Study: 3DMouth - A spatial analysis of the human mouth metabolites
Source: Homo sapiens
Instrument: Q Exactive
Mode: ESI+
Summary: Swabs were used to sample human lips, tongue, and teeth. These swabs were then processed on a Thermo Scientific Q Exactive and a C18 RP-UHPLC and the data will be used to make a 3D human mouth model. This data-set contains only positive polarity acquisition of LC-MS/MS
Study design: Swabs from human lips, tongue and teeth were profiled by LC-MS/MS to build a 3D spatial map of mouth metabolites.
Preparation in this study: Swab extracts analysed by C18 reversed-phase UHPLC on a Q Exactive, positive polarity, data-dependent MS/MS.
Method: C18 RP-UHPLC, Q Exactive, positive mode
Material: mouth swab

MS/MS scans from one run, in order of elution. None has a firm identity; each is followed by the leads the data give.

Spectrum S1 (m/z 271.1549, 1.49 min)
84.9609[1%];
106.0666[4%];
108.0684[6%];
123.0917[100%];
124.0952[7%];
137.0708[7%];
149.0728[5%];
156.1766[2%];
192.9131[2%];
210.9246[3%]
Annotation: Ion formula probably C15H19N4O+. Estimated probability 0.54.
Annotated peaks: 149.0728 C8H9N2O+; 137.0708 C7H9N2O+; 123.0917 C7H11N2+
Candidates for C15H18N4O [M+H]+, with the chance of each: 0.23 1,3-bis(5-amino-2-methylphenyl)urea, Cc1ccc(N)cc1NC(=O)Nc1cc(N)ccc1C; 0.07 1,3-bis(3-amino-4-methylphenyl)urea, Cc1ccc(NC(=O)Nc2ccc(C)c(N)c2)cc1N; 0.70 other

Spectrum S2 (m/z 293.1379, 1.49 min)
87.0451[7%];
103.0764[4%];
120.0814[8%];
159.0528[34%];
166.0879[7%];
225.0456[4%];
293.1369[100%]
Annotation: Ion formula probably C15H18N4NaO+. Another ion of the same compound would help confirm this. Estimated probability 0.73.
Annotated peaks: 293.1369 C15H18N4NaO+ precursor; 159.0528 C7H8N2NaO+; 120.0814 C8H10N+

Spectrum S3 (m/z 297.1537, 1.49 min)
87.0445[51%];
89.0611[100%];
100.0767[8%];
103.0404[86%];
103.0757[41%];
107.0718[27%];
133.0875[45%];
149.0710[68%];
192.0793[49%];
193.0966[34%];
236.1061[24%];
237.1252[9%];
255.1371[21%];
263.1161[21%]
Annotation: Ion formula probably C12H25O8+. Estimated probability 0.80.
Annotated peaks: 263.1161 C11H19O7+ (CH6O lost); 107.0718 C4H11O3+; 103.0757 C5H11O2+; 103.0404 C4H7O3+; 89.0611 C4H9O2+; 87.0445 C4H7O2+
Candidates for C12H24O8 [M+H]+, with the chance of each: 0.13 COC(=O)OCCOCCOCCOCCOCCO; 0.87 other

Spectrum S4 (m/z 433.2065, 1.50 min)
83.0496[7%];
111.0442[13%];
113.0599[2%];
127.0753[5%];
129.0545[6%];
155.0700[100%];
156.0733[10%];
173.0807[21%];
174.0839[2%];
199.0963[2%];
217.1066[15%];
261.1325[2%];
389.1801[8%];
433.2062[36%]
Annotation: Tentatively 1,4,7,14,17,20-hexaoxacyclohexacosane-8,13,21,26-tetrone, O=C1CCCCC(=O)OCCOCCOC(=O)CCCCC(=O)OCCOCCO1 (C20H32O10, [M+H]+). Estimated probability 0.67.
Annotated peaks: 433.2062 C20H33O10+ precursor; 389.1801 C18H29O9+ (C2H4O lost); 217.1066 C10H17O5+; 173.0807 C8H13O4+; 129.0545 C6H9O3+; 127.0753 C7H11O2+; 111.0442 C6H7O2+; 83.0496 C5H7O+
Candidates for C20H32O10 [M+H]+, with the chance of each: 0.67 1,4,7,14,17,20-hexaoxacyclohexacosane-8,13,21,26-tetrone, O=C1CCCCC(=O)OCCOCCOC(=O)CCCCC(=O)OCCOCCO1; 0.33 other

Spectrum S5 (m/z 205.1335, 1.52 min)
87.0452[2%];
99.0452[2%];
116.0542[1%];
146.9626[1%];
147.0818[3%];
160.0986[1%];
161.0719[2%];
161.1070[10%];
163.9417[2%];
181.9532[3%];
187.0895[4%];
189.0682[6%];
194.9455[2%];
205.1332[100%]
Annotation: Likely formula C12H16N2O ([M+H]+, ion C12H17N2O+).

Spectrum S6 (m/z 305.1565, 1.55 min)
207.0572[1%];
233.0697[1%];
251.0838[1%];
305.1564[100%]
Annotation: Ion formula probably C12H26NaO7+. A better scan would help confirm this.

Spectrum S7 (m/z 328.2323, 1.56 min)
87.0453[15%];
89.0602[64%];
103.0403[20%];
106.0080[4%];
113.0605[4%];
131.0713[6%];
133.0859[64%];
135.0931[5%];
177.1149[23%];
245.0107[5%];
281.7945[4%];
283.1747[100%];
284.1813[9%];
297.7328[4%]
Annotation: Ion formula probably C14H34NO7+. Likely class: Organooxygen compounds. Estimated probability 0.90.
Annotated peaks: 283.1747 C12H27O7+ (C2H7N lost); 131.0713 C6H11O3+; 113.0605 C6H9O2+; 103.0403 C4H7O3+; 89.0602 C4H9O2+; 87.0453 C4H7O2+

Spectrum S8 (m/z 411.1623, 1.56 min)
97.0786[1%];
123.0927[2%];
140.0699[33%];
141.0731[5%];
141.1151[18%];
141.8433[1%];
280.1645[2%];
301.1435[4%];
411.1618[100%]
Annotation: The ion is C18H28NaO9+. Another ion of the same compound would help confirm this.

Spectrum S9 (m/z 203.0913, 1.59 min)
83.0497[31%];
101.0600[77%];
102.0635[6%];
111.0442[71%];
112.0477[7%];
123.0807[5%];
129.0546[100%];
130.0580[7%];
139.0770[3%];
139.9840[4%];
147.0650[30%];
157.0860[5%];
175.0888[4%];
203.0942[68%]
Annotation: Likely formula C9H14O5 ([M+H]+, ion C9H15O5+). Estimated probability 0.72.
Annotated peaks: 203.0942 C9H15O5+ precursor; 157.0860 C8H13O3+ (CH2O2 lost); 147.0650 C6H11O4+ (C3H4O lost); 129.0546 C6H9O3+ (C3H6O2 lost); 123.0807 C8H11O+ (CH4O4 lost); 111.0442 C6H7O2+ (C3H8O3 lost); 101.0600 C5H9O2+; 83.0497 C5H7O+
Candidates, with the chance of each: 0.09 6-(2,3-dihydroxypropoxy)-6-oxohexanoic acid, O=C(O)CCCCC(=O)OCC(O)CO as [M+H-H2O]+; 0.03 6-(oxiran-2-ylmethoxy)-6-oxohexanoic acid, O=C(O)CCCCC(=O)OCC1CO1 as [M+H]+; 0.03 O=C1CCCCC(=O)OCC(O)CO1 as [M+H]+ (in silico); 0.85 other

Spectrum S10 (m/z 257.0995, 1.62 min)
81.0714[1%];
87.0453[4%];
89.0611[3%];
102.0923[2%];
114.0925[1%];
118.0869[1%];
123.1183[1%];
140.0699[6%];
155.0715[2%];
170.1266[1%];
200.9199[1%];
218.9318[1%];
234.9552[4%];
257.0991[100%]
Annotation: Ion formula probably C10H18NaO6+. Another ion of the same compound would help confirm this.

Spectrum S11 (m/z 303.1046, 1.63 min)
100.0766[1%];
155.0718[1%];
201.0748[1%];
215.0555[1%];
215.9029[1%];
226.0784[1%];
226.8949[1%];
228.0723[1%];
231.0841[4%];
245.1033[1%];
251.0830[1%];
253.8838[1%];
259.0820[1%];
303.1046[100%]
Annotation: Likely formula C11H20O8 ([M+Na]+, ion C11H20NaO8+). Estimated probability 0.83.
Annotated peaks: 303.1046 C11H20NaO8+ precursor; 245.1033 C11H17O6+ (H3NaO2 lost)

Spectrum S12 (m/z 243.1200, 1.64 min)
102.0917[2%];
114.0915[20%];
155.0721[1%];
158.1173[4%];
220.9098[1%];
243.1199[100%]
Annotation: The ion is C10H20NaO5+. Another ion of the same compound would help confirm this.

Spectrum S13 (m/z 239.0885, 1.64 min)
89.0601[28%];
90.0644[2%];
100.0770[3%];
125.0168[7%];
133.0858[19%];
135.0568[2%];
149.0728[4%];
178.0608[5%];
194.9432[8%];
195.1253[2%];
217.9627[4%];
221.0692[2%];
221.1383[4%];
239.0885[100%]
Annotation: Tentatively Lactone G (AA-DEG), O=C1CCCCC(=O)OCCOCCO1 (C10H16O5, [M+Na]+). Another ion of the same compound would help confirm this. Estimated probability 0.58.
Annotated peaks: 239.0885 C10H16NaO5+ precursor; 89.0601 C4H9O2+

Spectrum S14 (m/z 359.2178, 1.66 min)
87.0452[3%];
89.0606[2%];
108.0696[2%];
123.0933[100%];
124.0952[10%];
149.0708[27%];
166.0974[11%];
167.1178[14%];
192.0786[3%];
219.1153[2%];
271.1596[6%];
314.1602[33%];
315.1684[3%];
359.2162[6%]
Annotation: Ion formula probably C18H27N6O2+. Estimated probability 0.65.
Annotated peaks: 359.2162 C18H27N6O2+ precursor; 314.1602 C16H20N5O2+ (C2H7N lost); 167.1178 C9H15N2O+; 166.0974 C8H12N3O+; 149.0708 C8H9N2O+; 123.0933 C7H11N2+

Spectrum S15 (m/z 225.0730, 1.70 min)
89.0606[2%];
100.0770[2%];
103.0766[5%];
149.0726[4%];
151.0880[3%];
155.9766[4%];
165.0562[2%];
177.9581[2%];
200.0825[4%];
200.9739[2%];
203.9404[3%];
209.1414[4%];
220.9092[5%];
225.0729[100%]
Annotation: The ion is C9H14NaO5+. Another ion of the same compound would help confirm this.

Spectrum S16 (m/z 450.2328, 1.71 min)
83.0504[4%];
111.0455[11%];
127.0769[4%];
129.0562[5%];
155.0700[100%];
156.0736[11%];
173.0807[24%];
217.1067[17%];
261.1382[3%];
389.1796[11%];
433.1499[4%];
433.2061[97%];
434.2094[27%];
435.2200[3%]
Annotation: [M+NH4]+ of C20H32O10, probably 1,4,7,14,17,20-hexaoxacyclohexacosane-8,13,21,26-tetrone, O=C1CCCCC(=O)OCCOCCOC(=O)CCCCC(=O)OCCOCCO1. Estimated probability 0.74.
Annotated peaks: 433.2061 C20H33O10+ (NH3 lost); 389.1796 C18H29O9+ (C2H7NO lost); 217.1067 C10H17O5+; 173.0807 C8H13O4+; 129.0562 C6H9O3+; 111.0455 C6H7O2+; 83.0504 C5H7O+
Candidates for C20H32O10 [M+NH4]+, with the chance of each: 0.74 1,4,7,14,17,20-hexaoxacyclohexacosane-8,13,21,26-tetrone, O=C1CCCCC(=O)OCCOCCOC(=O)CCCCC(=O)OCCOCCO1; 0.26 other

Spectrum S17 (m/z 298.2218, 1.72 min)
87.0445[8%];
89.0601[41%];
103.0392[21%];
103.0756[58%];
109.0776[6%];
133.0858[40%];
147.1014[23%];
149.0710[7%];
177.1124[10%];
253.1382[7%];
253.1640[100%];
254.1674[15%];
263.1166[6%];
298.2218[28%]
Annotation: Ion formula probably C13H32NO6+. Estimated probability 0.57.
Annotated peaks: 298.2218 C13H32NO6+ precursor; 253.1640 C11H25O6+ (C2H7N lost); 147.1014 C7H15O3+; 103.0756 C5H11O2+; 103.0392 C4H7O3+; 89.0601 C4H9O2+; 87.0445 C4H7O2+

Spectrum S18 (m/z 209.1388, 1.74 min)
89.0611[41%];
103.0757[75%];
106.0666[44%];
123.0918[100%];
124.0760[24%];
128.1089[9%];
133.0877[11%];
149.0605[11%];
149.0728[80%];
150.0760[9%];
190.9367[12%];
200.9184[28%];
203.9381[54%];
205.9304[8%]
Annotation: The ion is C9H21O5+. Much of the strong signal is not assigned to this ion.

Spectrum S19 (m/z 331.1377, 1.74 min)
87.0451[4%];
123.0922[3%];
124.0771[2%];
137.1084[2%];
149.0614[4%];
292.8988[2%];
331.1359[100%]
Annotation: Ion formula probably C13H24NaO8+. Another ion of the same compound would help confirm this.

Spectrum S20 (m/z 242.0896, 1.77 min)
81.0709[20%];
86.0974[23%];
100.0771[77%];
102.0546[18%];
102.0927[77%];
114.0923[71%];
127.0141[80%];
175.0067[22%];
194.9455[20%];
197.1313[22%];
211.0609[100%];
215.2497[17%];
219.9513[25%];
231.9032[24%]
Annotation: The ion is C11H13N3NaO2+. Another ion of the same compound would help confirm this.

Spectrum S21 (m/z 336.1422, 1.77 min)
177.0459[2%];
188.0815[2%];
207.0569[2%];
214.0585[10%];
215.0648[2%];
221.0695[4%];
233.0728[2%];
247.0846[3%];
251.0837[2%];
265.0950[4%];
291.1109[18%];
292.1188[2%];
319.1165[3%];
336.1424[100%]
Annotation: Ion formula probably C16H19N5NaO2+. A better scan would help confirm this. Estimated probability 0.69.
Annotated peaks: 336.1424 C16H19N5NaO2+ precursor; 319.1165 C16H16N4NaO2+ (NH3 lost); 251.0837 C15H11N2O2+ (CH8N3Na lost); 233.0728 C15H9N2O+; 214.0585 C9H9N3NaO2+; 207.0569 C13H7N2O+

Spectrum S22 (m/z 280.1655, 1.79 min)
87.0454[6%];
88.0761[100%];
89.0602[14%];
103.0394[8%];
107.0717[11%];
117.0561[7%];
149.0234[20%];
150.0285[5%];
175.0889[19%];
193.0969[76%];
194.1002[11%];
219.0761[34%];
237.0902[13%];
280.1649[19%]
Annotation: Ion formula probably C14H22N3O3+. Estimated probability 0.52.
Annotated peaks: 280.1649 C14H22N3O3+ precursor; 193.0969 C10H13N2O2+ (C4H9NO lost); 175.0889 C10H11N2O+; 149.0234 C8H5O3+; 117.0561 C5H9O3+; 107.0717 C4H11O3+; 103.0394 C4H7O3+; 88.0761 C4H10NO+; 87.0454 C4H7O2+

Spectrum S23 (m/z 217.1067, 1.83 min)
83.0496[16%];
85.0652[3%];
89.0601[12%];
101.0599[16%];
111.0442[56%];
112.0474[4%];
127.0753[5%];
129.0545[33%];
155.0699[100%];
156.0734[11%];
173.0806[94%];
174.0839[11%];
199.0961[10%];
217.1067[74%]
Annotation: Tentatively Lactone G (AA-DEG), O=C1CCCCC(=O)OCCOCCO1 (C10H16O5, [M+H]+). Estimated probability 0.63.
Annotated peaks: 217.1067 C10H17O5+ precursor; 199.0961 C10H15O4+ (H2O lost); 173.0806 C8H13O4+ (C2H4O lost); 129.0545 C6H9O3+ (C4H8O2 lost); 127.0753 C7H11O2+ (C3H6O3 lost); 111.0442 C6H7O2+; 101.0599 C5H9O2+; 89.0601 C4H9O2+; 83.0496 C5H7O+
Candidates for C10H16O5 [M+H]+, with the chance of each: 0.63 Lactone G (AA-DEG), O=C1CCCCC(=O)OCCOCCO1; 0.37 other

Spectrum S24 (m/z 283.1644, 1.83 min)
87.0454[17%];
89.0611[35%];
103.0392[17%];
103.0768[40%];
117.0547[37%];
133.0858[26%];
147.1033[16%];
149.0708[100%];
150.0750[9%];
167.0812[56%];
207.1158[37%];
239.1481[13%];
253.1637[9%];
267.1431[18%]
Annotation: Ion formula probably C14H23N2O4+. Estimated probability 0.53.
Annotated peaks: 167.0812 C8H11N2O2+; 149.0708 C8H9N2O+; 147.1033 C7H15O3+; 117.0547 C5H9O3+; 103.0768 C5H11O2+; 103.0392 C4H7O3+; 87.0454 C4H7O2+

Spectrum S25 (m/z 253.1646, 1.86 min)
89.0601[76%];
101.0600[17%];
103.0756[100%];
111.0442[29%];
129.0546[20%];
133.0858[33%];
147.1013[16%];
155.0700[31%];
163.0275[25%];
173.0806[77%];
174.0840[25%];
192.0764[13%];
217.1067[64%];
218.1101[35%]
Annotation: [M+H]+ of C11H24O6; a weak lead is 2,5,8,11,14-Pentaoxahexadecan-16-ol, COCCOCCOCCOCCOCCO or something close to it. Likely class: Organooxygen compounds. Estimated probability 0.58.
Annotated peaks: 173.0806 C8H13O4+ (C3H12O2 lost); 147.1013 C7H15O3+; 129.0546 C6H9O3+; 111.0442 C6H7O2+; 103.0756 C5H11O2+; 101.0600 C5H9O2+; 89.0601 C4H9O2+
Candidates for C11H24O6 [M+H]+, with the chance of each: 0.27 2,5,8,11,14-Pentaoxahexadecan-16-ol, COCCOCCOCCOCCOCCO; 0.73 other

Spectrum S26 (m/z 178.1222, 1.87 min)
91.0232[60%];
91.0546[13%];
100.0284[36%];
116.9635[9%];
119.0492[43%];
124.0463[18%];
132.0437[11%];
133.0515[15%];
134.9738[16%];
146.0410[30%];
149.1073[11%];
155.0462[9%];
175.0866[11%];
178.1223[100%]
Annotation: Ion formula probably C11H16NO+. A better scan would help confirm this. Much of the strong signal is not assigned to this ion.

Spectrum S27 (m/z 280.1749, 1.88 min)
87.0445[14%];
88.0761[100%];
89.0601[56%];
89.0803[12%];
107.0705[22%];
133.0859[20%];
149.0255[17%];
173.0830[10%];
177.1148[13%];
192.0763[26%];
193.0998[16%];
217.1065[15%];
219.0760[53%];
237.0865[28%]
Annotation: Ion formula probably C12H26NO6+. A better scan would help confirm this. Estimated probability 0.72.
Annotated peaks: 217.1065 C10H17O5+ (C2H9NO lost); 107.0705 C4H11O3+; 89.0601 C4H9O2+; 87.0445 C4H7O2+

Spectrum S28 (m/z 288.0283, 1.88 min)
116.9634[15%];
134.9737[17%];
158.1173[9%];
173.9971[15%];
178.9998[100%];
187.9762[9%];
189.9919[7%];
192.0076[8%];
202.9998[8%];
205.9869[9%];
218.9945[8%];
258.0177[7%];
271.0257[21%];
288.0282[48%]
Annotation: Probably not a sample metabolite as such: iron adduct ion, FeC10H16O6+. Estimated probability 0.79.

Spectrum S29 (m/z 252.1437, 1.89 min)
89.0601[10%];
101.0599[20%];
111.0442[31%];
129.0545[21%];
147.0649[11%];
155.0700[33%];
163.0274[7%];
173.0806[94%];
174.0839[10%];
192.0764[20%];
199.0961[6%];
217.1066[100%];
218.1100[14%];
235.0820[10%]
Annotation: [M+NH4]+ of C10H18O6; a weak lead is 6-[2-(2-hydroxyethoxy)ethoxy]-6-oxohexanoic acid, O=C(O)CCCCC(=O)OCCOCCO or something close to it. Estimated probability 0.52.
Annotated peaks: 217.1066 C10H17O5+ (H2O + NH3 lost); 199.0961 C10H15O4+ (2 H2O + NH3 lost); 173.0806 C8H13O4+ (C2H9NO2 lost); 147.0649 C6H11O4+; 129.0545 C6H9O3+; 111.0442 C6H7O2+; 101.0599 C5H9O2+; 89.0601 C4H9O2+
Candidates for C10H18O6 [M+NH4]+, with the chance of each: 0.41 6-[2-(2-hydroxyethoxy)ethoxy]-6-oxohexanoic acid, O=C(O)CCCCC(=O)OCCOCCO; 0.22 bis(2-hydroxyethyl) hexanedioate, O=C(CCCCC(=O)OCCO)OCCO; 0.04 bis(2-hydroxyethyl) 3-methylpentanedioate, CC(CC(=O)OCCO)CC(=O)OCCO; 0.33 other
